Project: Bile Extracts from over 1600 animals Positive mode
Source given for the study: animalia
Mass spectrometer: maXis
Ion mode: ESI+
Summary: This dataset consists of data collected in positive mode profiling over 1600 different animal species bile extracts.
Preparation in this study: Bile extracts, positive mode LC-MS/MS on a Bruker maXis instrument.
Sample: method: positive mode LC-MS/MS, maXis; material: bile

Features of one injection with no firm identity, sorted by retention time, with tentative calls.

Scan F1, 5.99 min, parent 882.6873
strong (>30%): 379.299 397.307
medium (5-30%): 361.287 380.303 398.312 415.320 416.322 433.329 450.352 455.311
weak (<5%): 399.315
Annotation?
Tentative composition C54H92NO8+. This ion alone may not settle the call.

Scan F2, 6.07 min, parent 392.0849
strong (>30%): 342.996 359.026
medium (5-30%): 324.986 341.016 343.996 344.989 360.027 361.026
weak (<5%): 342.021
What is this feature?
Reads as siloxane background ion.

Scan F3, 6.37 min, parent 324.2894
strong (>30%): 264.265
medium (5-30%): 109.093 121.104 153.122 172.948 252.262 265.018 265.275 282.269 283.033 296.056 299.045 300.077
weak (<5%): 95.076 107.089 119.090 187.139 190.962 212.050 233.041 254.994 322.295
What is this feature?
Tentative composition C20H38NO2+. Much of the strong signal is not assigned to this ion.

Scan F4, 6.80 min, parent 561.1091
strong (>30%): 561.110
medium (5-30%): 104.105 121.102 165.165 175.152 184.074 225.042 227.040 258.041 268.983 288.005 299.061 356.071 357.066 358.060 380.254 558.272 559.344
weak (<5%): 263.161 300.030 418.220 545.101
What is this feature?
By mass alone: 165.165 C12H21+, 121.102 C9H13+. No formula scored well. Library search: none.

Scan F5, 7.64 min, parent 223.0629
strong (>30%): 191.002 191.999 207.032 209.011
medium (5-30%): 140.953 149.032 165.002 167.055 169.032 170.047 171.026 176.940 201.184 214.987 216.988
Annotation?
Reads as metal adduct ion.

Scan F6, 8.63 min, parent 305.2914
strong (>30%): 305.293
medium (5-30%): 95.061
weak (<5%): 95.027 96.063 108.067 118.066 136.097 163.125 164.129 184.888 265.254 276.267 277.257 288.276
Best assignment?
Ion C20H37N2+, likely [M+H]+ of C20H36N2; structure open. This scan alone may not settle the call.
Ranked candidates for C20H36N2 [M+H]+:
  2-hexadecylpyrazine, CCCCCCCCCCCCCCCCc1cnccn1, p=0.37
  2-heptadec-1-enyl-1H-imidazole, CCCCCCCCCCCCCCCC=Cc1ncc[nH]1, p=0.09
  2-hexadecylpyrimidine, CCCCCCCCCCCCCCCCc1ncccn1, p=0.04
  4-hexadecylpyrimidine, CCCCCCCCCCCCCCCCc1ccncn1, p=0.04
  something else, p=0.46

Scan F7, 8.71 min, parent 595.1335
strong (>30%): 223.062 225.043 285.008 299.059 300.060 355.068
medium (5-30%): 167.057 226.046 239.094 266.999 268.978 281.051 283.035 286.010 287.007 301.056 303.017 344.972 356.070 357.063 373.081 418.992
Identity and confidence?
Reads as siloxane background ion.

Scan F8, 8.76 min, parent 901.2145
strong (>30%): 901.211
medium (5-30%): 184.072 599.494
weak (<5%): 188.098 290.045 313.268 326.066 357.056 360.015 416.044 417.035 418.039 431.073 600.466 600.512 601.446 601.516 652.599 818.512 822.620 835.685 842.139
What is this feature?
Neutral losses: C3H9N to 842.139. No formula scored well. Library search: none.

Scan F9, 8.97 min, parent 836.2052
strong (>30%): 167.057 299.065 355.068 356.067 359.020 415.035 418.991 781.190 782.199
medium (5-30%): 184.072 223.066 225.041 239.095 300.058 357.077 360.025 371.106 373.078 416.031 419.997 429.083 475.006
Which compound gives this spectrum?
Reads as siloxane background ion.

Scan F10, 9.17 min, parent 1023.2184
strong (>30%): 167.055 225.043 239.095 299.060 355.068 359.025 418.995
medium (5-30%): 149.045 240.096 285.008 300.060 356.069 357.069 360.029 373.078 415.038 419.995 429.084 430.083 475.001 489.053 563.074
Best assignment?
Reads as siloxane background ion.

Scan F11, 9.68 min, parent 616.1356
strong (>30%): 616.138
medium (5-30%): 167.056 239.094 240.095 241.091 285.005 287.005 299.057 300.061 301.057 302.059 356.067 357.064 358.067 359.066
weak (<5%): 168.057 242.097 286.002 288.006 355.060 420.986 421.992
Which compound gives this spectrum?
No formula scored well. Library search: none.

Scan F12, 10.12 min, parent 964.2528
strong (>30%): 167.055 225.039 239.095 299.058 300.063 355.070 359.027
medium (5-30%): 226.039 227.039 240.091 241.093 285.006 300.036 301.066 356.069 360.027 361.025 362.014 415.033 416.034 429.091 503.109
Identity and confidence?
Reads as siloxane background ion.

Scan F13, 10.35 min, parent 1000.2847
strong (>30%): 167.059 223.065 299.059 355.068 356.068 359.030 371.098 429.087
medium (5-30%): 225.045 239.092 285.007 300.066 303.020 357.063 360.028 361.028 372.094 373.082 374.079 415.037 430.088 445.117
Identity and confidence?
Reads as siloxane background ion.

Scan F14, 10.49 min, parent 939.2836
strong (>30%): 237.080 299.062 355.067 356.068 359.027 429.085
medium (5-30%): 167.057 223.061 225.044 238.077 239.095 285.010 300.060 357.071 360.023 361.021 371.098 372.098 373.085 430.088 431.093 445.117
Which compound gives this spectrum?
Reads as siloxane background ion.

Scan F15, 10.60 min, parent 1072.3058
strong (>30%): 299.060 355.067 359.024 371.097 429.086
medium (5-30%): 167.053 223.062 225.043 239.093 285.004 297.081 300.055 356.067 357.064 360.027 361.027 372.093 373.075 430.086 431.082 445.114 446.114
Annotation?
Reads as siloxane background ion.

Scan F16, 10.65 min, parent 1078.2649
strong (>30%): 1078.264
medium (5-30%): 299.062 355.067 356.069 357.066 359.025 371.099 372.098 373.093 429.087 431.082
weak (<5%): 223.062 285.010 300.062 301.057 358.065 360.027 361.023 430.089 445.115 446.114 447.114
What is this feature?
Reads as siloxane background ion.

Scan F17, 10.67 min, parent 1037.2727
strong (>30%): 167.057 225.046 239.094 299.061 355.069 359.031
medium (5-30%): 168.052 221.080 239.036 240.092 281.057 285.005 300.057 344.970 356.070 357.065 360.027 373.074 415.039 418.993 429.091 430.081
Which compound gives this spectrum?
Reads as siloxane background ion.

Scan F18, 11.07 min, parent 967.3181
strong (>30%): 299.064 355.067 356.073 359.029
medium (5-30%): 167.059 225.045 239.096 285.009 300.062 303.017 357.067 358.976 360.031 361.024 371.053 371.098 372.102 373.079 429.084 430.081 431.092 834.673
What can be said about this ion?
Reads as siloxane background ion.

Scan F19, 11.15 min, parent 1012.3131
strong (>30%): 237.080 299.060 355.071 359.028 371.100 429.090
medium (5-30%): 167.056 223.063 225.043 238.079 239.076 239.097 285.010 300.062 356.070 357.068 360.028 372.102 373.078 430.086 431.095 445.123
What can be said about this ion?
Reads as siloxane background ion.

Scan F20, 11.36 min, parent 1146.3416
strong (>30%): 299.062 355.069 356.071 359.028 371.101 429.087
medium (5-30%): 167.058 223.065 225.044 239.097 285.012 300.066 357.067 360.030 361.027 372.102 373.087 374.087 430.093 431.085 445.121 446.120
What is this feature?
Reads as siloxane background ion.

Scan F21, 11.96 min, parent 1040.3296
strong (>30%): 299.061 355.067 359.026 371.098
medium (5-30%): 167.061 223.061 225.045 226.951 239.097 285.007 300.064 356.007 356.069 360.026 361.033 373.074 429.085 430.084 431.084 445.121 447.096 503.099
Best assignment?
Reads as siloxane background ion. This scan alone may not settle the call.

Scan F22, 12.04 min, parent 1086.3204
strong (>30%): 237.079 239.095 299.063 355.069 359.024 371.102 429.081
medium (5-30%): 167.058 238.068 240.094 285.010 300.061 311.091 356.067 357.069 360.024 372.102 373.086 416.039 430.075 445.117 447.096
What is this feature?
Reads as siloxane background ion.

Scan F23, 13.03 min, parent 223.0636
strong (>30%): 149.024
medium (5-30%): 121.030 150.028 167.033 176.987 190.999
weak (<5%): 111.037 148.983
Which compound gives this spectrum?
Reads as metal adduct ion.
